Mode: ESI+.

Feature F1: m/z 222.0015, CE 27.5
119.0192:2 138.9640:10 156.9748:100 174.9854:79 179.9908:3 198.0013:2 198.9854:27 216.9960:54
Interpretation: Likely inorganic or metal-containing ion. Confidence 0.80.

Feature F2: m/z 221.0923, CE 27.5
82.0294:2 94.0657:4 130.0653:69[C9H8N+] 132.0446:45[C8H6NO+] 148.0756:2 157.0762:35[C10H9N2+] 158.0602:79[C10H8NO+] 175.0867:100[C10H11N2O+] 186.0550:4 203.0818:15[C11H11N2O2+] 204.0662:4[C11H10NO3+] 221.0923:20[precursor]
Interpretation: Tentatively Oxindolylalanine, NC(CC1C(=O)Nc2ccccc21)C(=O)O (C11H12N2O3, [M+H]+). Confidence 0.64.
Possible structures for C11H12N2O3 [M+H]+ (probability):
  0.64 Oxindolylalanine, NC(CC1C(=O)Nc2ccccc21)C(=O)O
  0.04 O=C(O)C1CC2c3ccccc3NOC2N1
  0.04 2-(3-amino-2-oxo-3,4-dihydro-1H-quinolin-4-yl)acetic acid, NC1C(=O)Nc2ccccc2C1CC(=O)O
  0.03 O=C(O)C1CC2(O)c3ccccc3NC2N1
  0.25 not listed

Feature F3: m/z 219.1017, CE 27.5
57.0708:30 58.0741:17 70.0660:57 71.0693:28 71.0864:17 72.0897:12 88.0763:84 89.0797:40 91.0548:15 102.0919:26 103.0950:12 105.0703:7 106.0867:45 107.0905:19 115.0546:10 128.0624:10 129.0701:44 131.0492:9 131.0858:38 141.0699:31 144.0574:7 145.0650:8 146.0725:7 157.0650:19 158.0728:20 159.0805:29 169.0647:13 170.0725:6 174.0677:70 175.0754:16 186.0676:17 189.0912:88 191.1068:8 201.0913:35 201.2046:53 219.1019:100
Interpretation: Precursor loses H2O to 201.0913, CH2O to 189.0912, C2H4O2 to 159.0805. Fragments with one fitting formula: 159.0805 C11H11O+, 141.0699 C11H9+, 131.0858 C10H11+, 129.0701 C10H9+, 115.0546 C9H7+, 105.0703 C8H9+, 102.0919 C5H12NO+, 91.0548 C7H7+. Possible markers: 91.0548 (benzyl or tropylium).

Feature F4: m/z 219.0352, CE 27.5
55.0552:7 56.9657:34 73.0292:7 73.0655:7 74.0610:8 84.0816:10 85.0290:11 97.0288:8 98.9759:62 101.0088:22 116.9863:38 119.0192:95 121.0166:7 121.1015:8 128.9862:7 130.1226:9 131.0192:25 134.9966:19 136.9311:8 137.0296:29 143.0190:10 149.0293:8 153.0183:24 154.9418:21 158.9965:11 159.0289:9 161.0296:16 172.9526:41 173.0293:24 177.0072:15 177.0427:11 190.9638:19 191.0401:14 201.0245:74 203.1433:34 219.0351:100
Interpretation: Precursor loses H2O to 201.0245, CO to 191.0401, CH2O2 to 173.0293.

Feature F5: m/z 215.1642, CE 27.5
53.0399:4 53.0800:5 55.0550:22[C4H7+] 57.0344:5[C3H5O+] 67.0550:35[C5H7+] 69.0706:28[C5H9+] 71.0500:12[C4H7O+] 74.0975:4 79.0549:19[C6H7+] 81.0706:63[C6H9+] 83.0497:8[C5H7O+] 83.0861:20[C6H11+] 85.0654:19[C5H9O+] 91.0547:18[C7H7+] 93.0704:14[C7H9+] 95.0860:100[C7H11+] 97.0652:25[C6H9O+] 97.1015:9[C7H13+] 99.0811:7[C6H11O+] 105.0702:29[C8H9+] 107.0856:5[C8H11+] 109.0661:4 109.1016:9[C8H13+] 111.0810:7[C7H11O+] 119.0858:42[C9H11+] 121.1014:9[C9H13+] 123.0810:8 133.1010:27[C10H13+] 135.1173:14[C10H15+] 137.1327:14[C10H17+] 145.1013:10[C11H13+] 159.1172:10 161.1325:69[C12H17+] 173.0966:6 179.1432:27[C12H19O+] 197.1541:15[C12H21O2+]
Interpretation: C12H23O3+; most likely C12H22O3 as [M+H]+. No structure assigned. Confidence 0.86.

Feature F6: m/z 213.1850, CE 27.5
55.0551:46[C4H7+] 57.0709:11[C4H9+] 59.0500:7[C3H7O+] 67.0550:24[C5H7+] 69.0707:100[C5H9+] 71.0499:15[C4H7O+] 79.0550:18[C6H7+] 81.0706:62[C6H9+] 83.0497:10[C5H7O+] 83.0862:24[C6H11+] 85.0655:39[C5H9O+] 91.0549:9[C7H7+] 93.0705:42[C7H9+] 95.0861:83[C7H11+] 97.1018:21[C7H13+] 99.0810:23[C6H11O+] 105.0704:9[C8H9+] 107.0496:17 107.0860:59[C8H11+] 109.1016:31[C8H13+] 111.1174:10[C8H15+] 113.0965:14[C7H13O+] 121.1015:72 123.1169:14[C9H15+] 125.0962:9[C8H13O+] 135.1169:36[C10H15+] 137.1326:35[C10H17+] 139.1121:14[C9H15O+] 149.1323:9[C11H17+] 153.0184:14 153.1278:10[C10H17O+] 157.1013:9 167.0708:23 177.1639:79[C13H21+] 195.1745:16[C13H23O+] 213.1856:7[precursor]
Interpretation: C13H25O2+; most likely C13H24O2 as [M+H]+. No structure assigned. Confidence 0.89.

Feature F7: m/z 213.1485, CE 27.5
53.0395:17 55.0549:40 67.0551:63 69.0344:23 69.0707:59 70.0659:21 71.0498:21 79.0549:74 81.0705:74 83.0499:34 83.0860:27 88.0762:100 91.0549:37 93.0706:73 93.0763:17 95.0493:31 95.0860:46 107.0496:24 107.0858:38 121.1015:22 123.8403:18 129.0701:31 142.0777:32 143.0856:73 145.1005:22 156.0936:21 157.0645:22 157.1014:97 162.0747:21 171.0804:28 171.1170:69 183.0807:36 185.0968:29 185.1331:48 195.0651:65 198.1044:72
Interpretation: Fragments with one fitting formula: 121.1015 C9H13+, 107.0858 C8H11+, 95.0860 C7H11+, 95.0493 C6H7O+, 83.0860 C6H11+.

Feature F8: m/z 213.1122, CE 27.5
69.0344:3 78.0470:2 79.0549:10[C6H7+] 88.0763:2 91.0547:6[C7H7+] 93.0706:4 95.0496:4 97.0288:2 103.0547:8[C8H7+] 105.0703:7[C8H9+] 107.0496:58[C7H7O+] 107.0860:7[C8H11+] 115.0546:4[C9H7+] 117.0698:3 119.0862:4[C9H11+] 121.1016:3 123.0444:6[C7H7O2+] 124.0522:3 125.0601:3 135.0806:17[C9H11O+] 149.0962:7[C10H13O+] 151.0388:3 152.0469:2 153.0184:22 154.0635:3 163.0755:25[C10H11O2+] 165.0910:3 167.0336:2 167.0705:100[C9H11O3+] 168.0815:3 177.0910:7[C11H13O2+] 180.0779:3 185.0711:2 195.0656:2 195.1017:16[C11H15O3+] 213.1124:8[precursor]
Interpretation: Tentatively 4-(3-hydroxypropyl)-2,6-dimethoxyphenol, COc1cc(CCCO)cc(OC)c1O (C11H16O4, [M+H]+). Confidence 0.64.
Possible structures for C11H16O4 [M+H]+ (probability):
  0.64 4-(3-hydroxypropyl)-2,6-dimethoxyphenol, COc1cc(CCCO)cc(OC)c1O
  0.36 not listed

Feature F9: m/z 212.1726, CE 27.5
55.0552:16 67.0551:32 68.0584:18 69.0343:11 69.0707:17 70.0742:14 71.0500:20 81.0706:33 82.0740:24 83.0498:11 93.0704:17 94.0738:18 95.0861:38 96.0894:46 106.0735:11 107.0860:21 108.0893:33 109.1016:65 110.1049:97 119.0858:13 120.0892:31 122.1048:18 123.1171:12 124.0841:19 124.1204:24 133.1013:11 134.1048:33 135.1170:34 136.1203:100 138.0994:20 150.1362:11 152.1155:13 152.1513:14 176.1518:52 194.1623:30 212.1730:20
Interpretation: Precursor loses H2O to 194.1623, 2 H2O to 176.1518, C2H4O2 to 152.1513.

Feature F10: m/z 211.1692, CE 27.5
55.0551:32[C4H7+] 59.0501:15[C3H7O+] 67.0551:40[C5H7+] 69.0344:16[C4H5O+] 69.0707:35[C5H9+] 71.0500:60[C4H7O+] 79.0551:21[C6H7+] 81.0343:30[C5H5O+] 81.0706:65[C6H9+] 83.0499:29[C5H7O+] 83.0862:31[C6H11+] 91.0548:22[C7H7+] 93.0705:45[C7H9+] 95.0499:16[C6H7O+] 95.0861:67[C7H11+] 97.0654:20[C6H9O+] 99.0811:14[C6H11O+] 105.0703:26[C8H9+] 107.0860:50[C8H11+] 109.0653:13[C7H9O+] 109.1016:72[C8H13+] 115.0757:12[C6H11O2+] 119.0859:48 121.1014:27[C9H13+] 123.0444:12 123.0807:16[C8H11O+] 123.1171:64[C9H15+] 133.1013:39[C10H13+] 135.1170:100[C10H15+] 137.0597:27 137.0965:13[C9H13O+] 153.1276:17[C10H17O+] 167.0705:85 175.1484:53[C13H19+] 193.1589:20[C13H21O+] 211.1692:62[precursor]
Interpretation: C13H23O2+; most likely C13H22O2 as [M+H]+. No structure assigned. Confidence 0.80.

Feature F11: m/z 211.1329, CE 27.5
55.0551:43[C4H7+] 57.0344:10[C3H5O+] 67.0551:37[C5H7+] 69.0343:11[C4H5O+] 69.0707:15[C5H9+] 79.0549:38[C6H7+] 81.0342:100[C5H5O+] 81.0706:49[C6H9+] 83.0498:50[C5H7O+] 83.0862:36[C6H11+] 91.0548:48[C7H7+] 93.0705:23[C7H9+] 95.0497:40[C6H7O+] 95.0861:20[C7H11+] 97.1016:9[C7H13+] 105.0703:31[C8H9+] 107.0496:9[C7H7O+] 107.0859:10[C8H11+] 109.0652:9[C7H9O+] 111.0809:13[C7H11O+] 119.0859:25[C9H11+] 121.0650:10[C8H9O+] 121.1014:11[C9H13+] 123.0443:9[C7H7O2+] 129.0700:13[C10H9+] 131.0857:14[C10H11+] 133.1013:11[C10H13+] 137.0598:45[C8H9O2+] 147.1169:17[C11H15+] 149.0599:13[C9H9O2+] 157.1013:18[C12H13+] 167.0704:78[C9H11O3+] 175.1119:17[C12H15O+] 179.0708:9 193.1224:37[C12H17O2+] 211.1303:16
Interpretation: C12H19O3+; most likely C12H18O3 as [M+H]+. No structure assigned. Confidence 0.77.

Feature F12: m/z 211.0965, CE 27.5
55.0551:3 57.0708:3 67.0550:6[C5H7+] 69.0343:11[C4H5O+] 79.0549:5[C6H7+] 81.0706:6[C6H9+] 91.0548:40[C7H7+] 93.0705:8[C7H9+] 95.0497:18[C6H7O+] 95.0862:6[C7H11+] 99.0810:4[C6H11O+] 103.0546:5[C8H7+] 105.0704:6[C8H9+] 107.0861:4[C8H11+] 109.0653:7[C7H9O+] 109.1016:10[C8H13+] 119.0493:6[C8H7O+] 121.0651:10[C8H9O+] 122.0367:4 123.0444:5[C7H7O2+] 123.0804:3 125.0965:16[C8H13O+] 133.1014:4 135.1165:4 137.0598:100[C8H9O2+] 137.0960:7[C9H13O+] 147.0441:8[C9H7O2+] 149.0598:13[C9H9O2+] 151.0756:5[C9H11O2+] 153.0546:4 155.1064:4 166.0627:4 167.0705:46[C9H11O3+] 179.0707:6[C10H11O3+] 181.0861:13[C10H13O3+] 211.0968:15[precursor]
Interpretation: Best ion formula, uncertain: C11H15O4+. This spectrum alone may not be enough to confirm it. Confidence 0.84.

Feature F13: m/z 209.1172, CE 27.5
55.0187:8[C3H3O+] 55.0551:14[C4H7+] 67.0550:11[C5H7+] 69.0707:20[C5H9+] 71.0499:24[C4H7O+] 79.0549:42[C6H7+] 81.0706:12[C6H9+] 83.0134:11[C4H3O2+] 83.0498:16[C5H7O+] 91.0548:28[C7H7+] 93.0704:52[C7H9+] 95.0497:16[C6H7O+] 97.0653:16[C6H9O+] 99.0809:8[C6H11O+] 105.0704:26[C8H9+] 107.0496:17[C7H7O+] 107.0859:56[C8H11+] 109.0652:14[C7H9O+] 117.0703:8[C9H9+] 119.0857:9[C9H11+] 121.0651:44[C8H9O+] 121.1014:34[C9H13+] 125.0601:9[C7H9O2+] 125.0963:11[C8H13O+] 131.0857:100[C10H11+] 133.1013:7[C10H13+] 135.0806:8[C9H11O+] 139.0754:12[C8H11O2+] 145.1012:40[C11H13+] 149.0601:13[C9H9O2+] 149.0962:84[C10H13O+] 153.0548:15[C8H9O3+] 163.1117:28[C11H15O+] 191.1067:30[C12H15O2+] 191.1428:7 209.1173:56[precursor]
Interpretation: Tentatively 12-hydroxyjasmonic acid, O=C(O)CC1CCC(=O)C1CC=CCCO or a related isomer (C12H18O4, [M+H-H2O]+). Confidence 0.63.
Possible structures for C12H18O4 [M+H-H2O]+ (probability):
  0.22 12-hydroxyjasmonic acid, O=C(O)CC1CCC(=O)C1CC=CCCO
  0.06 4'-hydroxyjasmonic acid, CC(O)C=CCC1C(=O)CCC1CC(=O)O
  0.72 not listed

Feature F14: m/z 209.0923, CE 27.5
56.9657:12 67.0550:4 69.0344:4[C4H5O+] 80.0502:19[C5H6N+] 81.0342:7[C5H5O+] 85.0291:4[C4H5O2+] 91.0549:4[C7H7+] 94.0658:9[C6H8N+] 97.0288:5[C5H5O2+] 98.9759:6 100.0248:3 103.0548:4[C8H7+] 109.0289:12[C6H5O2+] 116.9863:4 119.0192:6 121.0650:5[C8H9O+] 122.0604:8[C7H8NO+] 131.0191:3 131.0492:4[C9H7O+] 145.0358:5 149.0601:7[C9H9O2+] 150.0551:100[C8H8NO2+] 153.0184:3 157.0351:3 163.0462:4 163.0870:3 168.0510:5 177.0549:15 185.0297:14 185.9745:3 186.0312:5 186.0620:3 191.0831:5 194.0211:4 203.0401:5 209.0928:71[precursor]
Interpretation: C10H13N2O3+; most likely C10H12N2O3 as [M+H]+. No structure assigned. Confidence 0.80.

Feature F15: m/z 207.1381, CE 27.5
55.0552:7[C4H7+] 67.0551:10[C5H7+] 69.0343:13[C4H5O+] 69.0707:8[C5H9+] 79.0549:10[C6H7+] 81.0707:13[C6H9+] 83.0500:8[C5H7O+] 91.0548:28[C7H7+] 93.0705:13[C7H9+] 95.0498:8[C6H7O+] 95.0861:18[C7H11+] 105.0703:43[C8H9+] 107.0860:17[C8H11+] 109.0652:12[C7H9O+] 119.0496:13[C8H7O+] 119.0859:40[C9H11+] 121.0652:12[C8H9O+] 121.1015:15[C9H13+] 123.0808:19[C8H11O+] 129.0700:10[C10H9+] 133.0650:9[C9H9O+] 133.1015:18[C10H13+] 137.0963:11[C9H13O+] 145.1012:8[C11H13+] 147.0807:14[C10H11O+] 147.1170:22[C11H15+] 149.0963:20[C10H13O+] 151.0754:10[C9H11O2+] 161.0599:100 161.0964:27[C11H13O+] 161.1326:31[C12H17+] 163.1119:18[C11H15O+] 171.1169:9[C13H15+] 189.0911:27 189.1275:24[C13H17O+] 207.1382:47[precursor]
Interpretation: Composition C13H19O2+; not identified further. Confidence 1.00.

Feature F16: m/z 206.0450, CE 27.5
132.0446:26[C8H6NO+] 178.0500:100[C9H8NO3+] 206.0450:54[precursor]
Interpretation: Tentatively xanthurenic acid, O=C(O)c1cc(O)c2cccc(O)c2n1 (C10H7NO4, [M+H]+). Likely class: Quinolines and derivatives. Confidence 0.52.
Possible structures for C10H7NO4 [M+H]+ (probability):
  0.52 xanthurenic acid, O=C(O)c1cc(O)c2cccc(O)c2n1
  0.04 6-hydroxykynurenic acid, O=C(O)c1cc(=O)c2cc(O)ccc2[nH]1
  0.44 not listed

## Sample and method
Source given for the study: Syzygium hancei
MS platform: Q Exactive
Study: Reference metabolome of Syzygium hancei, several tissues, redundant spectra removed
